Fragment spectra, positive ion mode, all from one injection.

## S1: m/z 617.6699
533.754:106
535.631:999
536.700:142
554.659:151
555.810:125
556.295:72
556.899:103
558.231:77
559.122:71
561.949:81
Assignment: Likely inorganic or metal-containing ion. (p = 0.65). Retention 18.2 min.

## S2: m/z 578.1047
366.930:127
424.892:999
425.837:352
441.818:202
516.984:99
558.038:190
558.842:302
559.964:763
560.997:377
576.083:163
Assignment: Likely inorganic or metal-containing ion. (p = 0.65). Retention 3.2 min.

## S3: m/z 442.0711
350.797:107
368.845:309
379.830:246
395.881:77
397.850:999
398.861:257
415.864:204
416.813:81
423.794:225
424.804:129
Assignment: Likely inorganic or metal-containing ion. (p = 0.65). Retention 3.2 min.

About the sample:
Organism: Fungi
Mass spectrometer: amaZon X
Preparation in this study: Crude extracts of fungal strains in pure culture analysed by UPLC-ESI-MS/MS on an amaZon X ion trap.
Material: crude extract of pure fungal culture
Setting: root endosphere isolate
Method: UPLC-ESI-MS/MS, amaZon X
Title: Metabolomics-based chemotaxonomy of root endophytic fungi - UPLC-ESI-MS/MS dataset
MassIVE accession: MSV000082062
